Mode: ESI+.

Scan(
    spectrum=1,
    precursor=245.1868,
    peak_list=[(69.0697, 41, "C5H9+"), (84.0809, 74, "C5H10N+"), (86.0963, 999, "C5H12N+"), (129.1017, 41, "C6H13N2O+"), (197.1282, 390, "C10H17N2O2+"), (198.1315, 43), (245.1865, 102, "C12H25N2O3+ precursor")]
)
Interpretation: Likely Leucylleucine, CC(C)CC(N)C(=O)NC(CC(C)C)C(=O)O or a close isomer (C12H24N2O3, [M+H]+). Class: Carboxylic acids and derivatives. Retention 6.0 min.
Structure candidates for C12H24N2O3 [M+H]+, most likely first: 0.38 Leucylleucine, CC(C)CC(N)C(=O)NC(CC(C)C)C(=O)O; 0.05 H-Leu-Ile-OH, CCC(C)C(NC(=O)C(N)CC(C)C)C(=O)O; 0.57 something else

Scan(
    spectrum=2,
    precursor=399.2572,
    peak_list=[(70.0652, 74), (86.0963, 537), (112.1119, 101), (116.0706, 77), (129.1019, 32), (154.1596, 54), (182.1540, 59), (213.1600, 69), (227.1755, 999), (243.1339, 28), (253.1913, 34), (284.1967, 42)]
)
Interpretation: Fragments with one fitting formula: 154.1596 C10H20N+, 116.0706 C5H10NO2+, 112.1119 C7H14N+, 86.0963 C5H12N+, 70.0652 C4H8N+. Formula: undetermined. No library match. Retention 6.0 min.

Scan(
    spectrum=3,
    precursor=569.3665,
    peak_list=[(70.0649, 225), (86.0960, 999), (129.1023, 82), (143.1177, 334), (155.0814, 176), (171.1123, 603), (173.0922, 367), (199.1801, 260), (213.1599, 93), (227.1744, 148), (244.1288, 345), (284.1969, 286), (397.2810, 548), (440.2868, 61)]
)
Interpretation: Fragments with one fitting formula: 155.0814 C7H11N2O2+, 143.1177 C7H15N2O+, 129.1023 C6H13N2O+, 86.0960 C5H12N+, 70.0649 C4H8N+. Candidate ion formulas, none certain: C27H49N6O7+ (score 0.23, explains 100%). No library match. Retention 6.1 min.

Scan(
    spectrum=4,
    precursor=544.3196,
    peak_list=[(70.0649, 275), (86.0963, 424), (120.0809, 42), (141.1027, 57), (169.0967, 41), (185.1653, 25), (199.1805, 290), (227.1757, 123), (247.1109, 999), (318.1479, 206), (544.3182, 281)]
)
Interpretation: Fragments with one fitting formula: 141.1027 C7H13N2O+, 86.0963 C5H12N+, 70.0649 C4H8N+. Formula: undetermined. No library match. Retention 6.2 min.

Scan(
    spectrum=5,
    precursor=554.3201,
    peak_list=[(70.0649, 289, "C4H8N+"), (86.0964, 121, "C5H12N+"), (120.0800, 53, "C8H10N+"), (183.1484, 35), (199.1803, 37), (201.1234, 159, "C9H17N2O3+"), (229.1547, 810, "C11H21N2O3+"), (326.2073, 999, "C16H28N3O4+")]
)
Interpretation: C26H44N5O8+; most likely C26H43N5O8 as [M+H]+. No structure assigned. Class: Polypeptides. Retention 6.3 min.
Structure candidates for C26H43N5O8 [M+H]+, most likely first: 0.08 CCC(C)C(NC(=O)C1CCCN1C(=O)C1CCCN1C(=O)C(NC(=O)C(N)CC(=O)O)C(C)CC)C(=O)O (in silico); 0.03 CCC(C)C(NC(=O)C(N)CC(=O)O)C(=O)N1CCCC1C(=O)N1CCCC1C(=O)NC(CC(C)C)C(=O)O (in silico); 0.89 something else

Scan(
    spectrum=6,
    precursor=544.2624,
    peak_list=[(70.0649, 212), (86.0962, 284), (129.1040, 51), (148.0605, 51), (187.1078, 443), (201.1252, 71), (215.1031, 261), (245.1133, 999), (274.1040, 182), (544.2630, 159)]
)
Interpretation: Fragments with one fitting formula: 86.0962 C5H12N+, 70.0649 C4H8N+. Formula: undetermined. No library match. Retention 6.6 min.

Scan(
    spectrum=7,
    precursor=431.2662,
    peak_list=[(70.0651, 50, "C4H8N+"), (86.0962, 559, "C5H12N+"), (113.1068, 220, "C6H13N2+"), (141.1021, 634, "C7H13N2O+"), (144.0806, 248, "C10H10N+"), (146.0968, 64, "C10H12N+"), (159.0914, 999, "C10H11N2+"), (170.0605, 101, "C11H8NO+"), (272.1758, 255, "C16H22N3O+"), (300.1707, 568, "C17H22N3O2+"), (431.2641, 128, "C23H35N4O4+ precursor")]
)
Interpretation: C23H35N4O4+; most likely C23H34N4O4 as [M+H]+. No structure assigned. Retention 7.2 min.
Structure candidates for C23H34N4O4 [M+H]+, most likely first: 0.06 CCC(C)C(N)C(=O)NC(Cc1c[nH]c2ccccc12)C(=O)NC(C(=O)O)C(C)CC; 0.04 CCC(C)C(NC(=O)C(Cc1c[nH]c2ccccc12)NC(=O)C(N)CC(C)C)C(=O)O; 0.90 something else

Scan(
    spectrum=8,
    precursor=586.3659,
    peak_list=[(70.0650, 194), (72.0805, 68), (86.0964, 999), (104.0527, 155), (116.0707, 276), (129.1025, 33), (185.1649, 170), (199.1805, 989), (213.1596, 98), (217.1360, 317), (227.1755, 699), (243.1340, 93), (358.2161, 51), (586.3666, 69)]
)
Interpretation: Fragments with one fitting formula: 116.0707 C5H10NO2+, 86.0964 C5H12N+, 72.0805 C4H10N+, 70.0650 C4H8N+. Formula: undetermined. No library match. Retention 7.4 min.

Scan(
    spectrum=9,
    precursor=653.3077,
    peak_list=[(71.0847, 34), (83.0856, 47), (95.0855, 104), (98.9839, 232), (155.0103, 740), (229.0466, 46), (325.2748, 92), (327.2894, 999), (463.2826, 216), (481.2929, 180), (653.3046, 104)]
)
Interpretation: Fragments with one fitting formula: 95.0855 C7H11+. Candidate ion formulas, none certain: C38H46NaO8+ (score 0.17, explains 100%). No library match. Retention 11.3 min.

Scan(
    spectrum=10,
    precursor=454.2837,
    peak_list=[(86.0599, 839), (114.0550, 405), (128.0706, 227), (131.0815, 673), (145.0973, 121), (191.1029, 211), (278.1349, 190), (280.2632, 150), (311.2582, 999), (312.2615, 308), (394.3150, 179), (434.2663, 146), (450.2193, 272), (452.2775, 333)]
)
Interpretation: Fragments with one fitting formula: 145.0973 C6H13N2O2+, 131.0815 C5H11N2O2+, 128.0706 C6H10NO2+, 114.0550 C5H8NO2+, 86.0599 C4H8NO+. Formula: undetermined. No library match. Retention 12.0 min.

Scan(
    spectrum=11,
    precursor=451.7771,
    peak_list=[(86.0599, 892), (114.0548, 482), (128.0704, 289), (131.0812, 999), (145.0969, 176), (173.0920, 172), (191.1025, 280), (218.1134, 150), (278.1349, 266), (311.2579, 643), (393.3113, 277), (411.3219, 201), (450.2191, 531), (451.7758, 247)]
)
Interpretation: Fragments with one fitting formula: 173.0920 C7H13N2O3+, 145.0969 C6H13N2O2+, 131.0812 C5H11N2O2+, 128.0704 C6H10NO2+, 114.0548 C5H8NO2+, 86.0599 C4H8NO+. Formula: undetermined. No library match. Retention 12.0 min.

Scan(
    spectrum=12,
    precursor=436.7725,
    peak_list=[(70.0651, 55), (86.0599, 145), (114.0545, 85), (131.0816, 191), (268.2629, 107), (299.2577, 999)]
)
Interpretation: Fragments with one fitting formula: 131.0816 C5H11N2O2+, 114.0545 C5H8NO2+, 86.0599 C4H8NO+, 70.0651 C4H8N+. Formula: undetermined. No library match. Retention 12.1 min.

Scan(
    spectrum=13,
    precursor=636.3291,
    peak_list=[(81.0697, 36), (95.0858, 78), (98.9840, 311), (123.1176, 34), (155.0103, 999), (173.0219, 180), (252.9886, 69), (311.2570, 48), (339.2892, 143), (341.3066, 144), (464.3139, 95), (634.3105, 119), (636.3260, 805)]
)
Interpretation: Fragments with one fitting formula: 95.0858 C7H11+. Candidate ion formulas, none certain: C31H52NNaO9P+ (score 0.10, explains 96%). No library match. Retention 12.1 min.

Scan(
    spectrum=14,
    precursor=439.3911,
    peak_list=[(69.0700, 53, "C5H9+"), (83.0856, 177, "C6H11+"), (95.0856, 94, "C7H11+"), (97.1012, 139, "C7H13+"), (109.1023, 42), (116.0708, 97, "C5H10NO2+"), (135.1170, 51, "C10H15+"), (265.2523, 66, "C18H33O+"), (334.3123, 40), (380.3162, 235, "C23H42NO3+"), (439.3893, 999, "C26H51N2O3+ precursor")]
)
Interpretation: Tentative composition C26H51N2O3+. Retention 14.2 min.

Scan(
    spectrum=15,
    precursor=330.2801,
    peak_list=[(79.0541, 51, "C6H7+"), (95.0858, 61, "C7H11+"), (105.0696, 999, "C8H9+"), (122.0964, 128, "C8H12N+"), (330.2793, 498, "C22H36NO+ precursor")]
)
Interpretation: C22H36NO+; most likely C22H35NO as [M+H]+. No structure assigned. Retention 15.6 min.

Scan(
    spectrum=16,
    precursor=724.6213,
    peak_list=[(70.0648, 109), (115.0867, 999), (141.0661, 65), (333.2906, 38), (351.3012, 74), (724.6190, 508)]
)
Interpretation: Fragments with one fitting formula: 115.0867 C5H11N2O+, 70.0648 C4H8N+. Candidate ion formulas, none certain: C42H82N3O6+ (score 0.13, explains 100%). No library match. Retention 16.0 min.

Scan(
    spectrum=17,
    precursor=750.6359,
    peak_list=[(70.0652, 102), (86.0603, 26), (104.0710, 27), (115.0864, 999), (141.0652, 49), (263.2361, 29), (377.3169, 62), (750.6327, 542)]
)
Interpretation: Fragments with one fitting formula: 115.0864 C5H11N2O+, 70.0652 C4H8N+. Formula: undetermined. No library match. Retention 16.0 min.

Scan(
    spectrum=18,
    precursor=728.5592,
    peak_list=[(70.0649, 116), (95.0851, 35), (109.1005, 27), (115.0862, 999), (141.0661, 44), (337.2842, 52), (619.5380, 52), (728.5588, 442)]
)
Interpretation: Fragments with one fitting formula: 115.0862 C5H11N2O+, 70.0649 C4H8N+. Candidate ion formulas, none certain: C43H74N3O6+ (score 0.09, explains 100%). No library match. Retention 17.1 min.

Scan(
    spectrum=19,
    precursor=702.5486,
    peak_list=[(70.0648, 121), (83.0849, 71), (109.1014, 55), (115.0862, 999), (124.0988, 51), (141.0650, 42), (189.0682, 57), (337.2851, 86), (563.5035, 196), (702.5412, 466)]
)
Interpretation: Fragments with one fitting formula: 115.0862 C5H11N2O+, 109.1014 C8H13+, 83.0849 C6H11+, 70.0648 C4H8N+. Formula: undetermined. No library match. Retention 17.3 min.

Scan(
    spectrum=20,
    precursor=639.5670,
    peak_list=[(70.0647, 243, "C4H8N+"), (83.0851, 31), (97.0761, 24), (115.0863, 999, "C5H11N2O+"), (133.0966, 86, "C5H13N2O2+"), (159.0761, 36), (352.2854, 60, "C21H38NO3+"), (366.3008, 42, "C22H40NO3+"), (639.5668, 781, "C38H75N2O5+ precursor")]
)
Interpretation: C38H75N2O5+; most likely C38H74N2O5 as [M+H]+. No structure assigned. Class: Carboxylic acids and derivatives. Retention 17.5 min.
Structure candidates for C38H74N2O5 [M+H]+, most likely first: 0.08 CCCCCCCCCCCCCCCCC(=O)OC(CCCCCCCCCCCCC)CC(=O)NC(CCCN)C(=O)O (in silico); 0.03 CCCCCCCCCCCCCCCCC(=O)OC(CCCCCCCC)CCCCCCC(=O)NC(CCCN)C(=O)O; 0.03 CC(C)CCCCCCCCCCCCCC(=O)OC(CCCCCCCCCCC(C)C)CC(=O)NC(CCCN)C(=O)O (in silico); 0.86 something else

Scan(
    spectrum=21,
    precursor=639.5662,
    peak_list=[(70.0647, 293, "C4H8N+"), (97.0759, 35), (115.0863, 999, "C5H11N2O+"), (133.0967, 84, "C5H13N2O2+"), (159.0758, 53, "C6H11N2O3+"), (352.2864, 58), (639.5667, 781, "C38H75N2O5+ precursor")]
)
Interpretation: C38H75N2O5+; most likely C38H74N2O5 as [M+H]+. No structure assigned. Class: Carboxylic acids and derivatives. Retention 18.7 min.
Structure candidates for C38H74N2O5 [M+H]+, most likely first: 0.08 CCCCCCCCCCCCCCCCC(=O)OC(CCCCCCCCCCCCC)CC(=O)NC(CCCN)C(=O)O (in silico); 0.03 CCCCCCCCCCCCCCCCC(=O)OC(CCCCCCCC)CCCCCCC(=O)NC(CCCN)C(=O)O; 0.03 CC(C)CCCCCCCCCCCCCC(=O)OC(CCCCCCCCCCC(C)C)CC(=O)NC(CCCN)C(=O)O (in silico); 0.86 something else

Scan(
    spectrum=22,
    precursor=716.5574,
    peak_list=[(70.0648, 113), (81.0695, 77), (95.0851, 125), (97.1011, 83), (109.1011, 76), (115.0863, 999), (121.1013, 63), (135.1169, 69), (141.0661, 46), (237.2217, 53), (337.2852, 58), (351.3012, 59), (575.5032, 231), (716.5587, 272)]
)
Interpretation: Fragments with one fitting formula: 135.1169 C10H15+, 121.1013 C9H13+, 115.0863 C5H11N2O+, 109.1011 C8H13+, 97.1011 C7H13+, 95.0851 C7H11+, 81.0695 C6H9+, 70.0648 C4H8N+. Candidate ion formulas, none certain: C42H74N3O6+ (score 0.15, explains 97%). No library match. Retention 19.4 min.

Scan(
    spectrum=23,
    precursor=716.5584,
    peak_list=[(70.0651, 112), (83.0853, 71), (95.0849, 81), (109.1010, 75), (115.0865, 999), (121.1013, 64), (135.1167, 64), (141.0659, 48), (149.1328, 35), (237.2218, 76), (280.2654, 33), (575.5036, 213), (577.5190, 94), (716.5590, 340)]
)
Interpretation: Fragments with one fitting formula: 135.1167 C10H15+, 121.1013 C9H13+, 115.0865 C5H11N2O+, 109.1010 C8H13+, 95.0849 C7H11+, 83.0853 C6H11+, 70.0651 C4H8N+. Candidate ion formulas, none certain: C42H74N3O6+ (score 0.23, explains 96%). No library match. Retention 19.9 min.

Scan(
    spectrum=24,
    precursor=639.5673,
    peak_list=[(70.0647, 303, "C4H8N+"), (83.0851, 42, "C6H11+"), (95.0853, 55, "C7H11+"), (115.0864, 999, "C5H11N2O+"), (133.0974, 73, "C5H13N2O2+"), (159.0775, 43), (366.3002, 46, "C22H40NO3+"), (496.4446, 115), (639.5660, 491, "C38H75N2O5+ precursor")]
)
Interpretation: C38H75N2O5+; most likely C38H74N2O5 as [M+H]+. No structure assigned. Class: Carboxylic acids and derivatives. Retention 20.2 min.
Structure candidates for C38H74N2O5 [M+H]+, most likely first: 0.08 CCCCCCCCCCCCCCCCC(=O)OC(CCCCCCCCCCCCC)CC(=O)NC(CCCN)C(=O)O (in silico); 0.03 CCCCCCCCCCCCCCCCC(=O)OC(CCCCCCCC)CCCCCCC(=O)NC(CCCN)C(=O)O; 0.03 CC(C)CCCCCCCCCCCCCC(=O)OC(CCCCCCCCCCC(C)C)CC(=O)NC(CCCN)C(=O)O (in silico); 0.86 something else

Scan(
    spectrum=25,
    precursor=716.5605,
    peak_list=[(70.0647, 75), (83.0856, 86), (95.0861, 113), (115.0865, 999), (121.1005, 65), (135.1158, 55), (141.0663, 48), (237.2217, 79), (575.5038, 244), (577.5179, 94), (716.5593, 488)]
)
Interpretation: Fragments with one fitting formula: 121.1005 C9H13+, 115.0865 C5H11N2O+, 95.0861 C7H11+, 83.0856 C6H11+, 70.0647 C4H8N+. Formula: undetermined. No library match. Retention 20.5 min.

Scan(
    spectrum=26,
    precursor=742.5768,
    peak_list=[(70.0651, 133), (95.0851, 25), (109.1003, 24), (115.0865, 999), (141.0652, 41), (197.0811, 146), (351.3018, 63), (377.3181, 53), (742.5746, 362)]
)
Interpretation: Fragments with one fitting formula: 115.0865 C5H11N2O+, 70.0651 C4H8N+. Formula: undetermined. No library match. Retention 20.8 min.

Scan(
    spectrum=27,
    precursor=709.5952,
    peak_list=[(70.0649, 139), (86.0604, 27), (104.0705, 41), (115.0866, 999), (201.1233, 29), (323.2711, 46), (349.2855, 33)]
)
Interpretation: Fragments with one fitting formula: 115.0866 C5H11N2O+, 70.0649 C4H8N+. Formula: undetermined. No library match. Retention 21.7 min.

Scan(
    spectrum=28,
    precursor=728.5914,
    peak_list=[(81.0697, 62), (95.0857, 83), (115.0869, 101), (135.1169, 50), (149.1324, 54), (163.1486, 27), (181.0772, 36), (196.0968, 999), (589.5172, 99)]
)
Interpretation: Fragments with one fitting formula: 149.1324 C11H17+, 135.1169 C10H15+, 115.0869 C5H11N2O+, 95.0857 C7H11+, 81.0697 C6H9+. Formula: undetermined. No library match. Retention 22.6 min.

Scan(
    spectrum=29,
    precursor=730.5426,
    peak_list=[(81.0697, 68, "C6H9+"), (95.0853, 104, "C7H11+"), (115.0865, 601), (181.0733, 35), (196.0970, 999, "C10H14NO3+"), (197.0991, 141), (589.5182, 190, "C38H69O4+"), (728.5942, 156)]
)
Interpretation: C40H77NO8P+; most likely C40H76NO8P as [M+H]+. No structure assigned. Class: Glycerophospholipids. Retention 23.6 min.

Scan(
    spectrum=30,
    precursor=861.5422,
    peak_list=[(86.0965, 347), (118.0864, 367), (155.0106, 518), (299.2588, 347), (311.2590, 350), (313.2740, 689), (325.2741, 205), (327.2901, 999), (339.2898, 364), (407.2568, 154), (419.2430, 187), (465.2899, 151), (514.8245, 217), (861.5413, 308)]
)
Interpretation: Fragments with one fitting formula: 118.0864 C5H12NO2+, 86.0965 C5H12N+. Formula: undetermined. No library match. Retention 23.7 min.

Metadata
Sample origin: Vibrio
Instrument: impact II
Study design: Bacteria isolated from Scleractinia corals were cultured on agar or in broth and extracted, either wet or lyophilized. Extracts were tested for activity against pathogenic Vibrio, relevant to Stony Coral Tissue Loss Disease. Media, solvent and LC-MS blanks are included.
Medium: agar
Strain: Of-T7-21
Extract: Wet
Study: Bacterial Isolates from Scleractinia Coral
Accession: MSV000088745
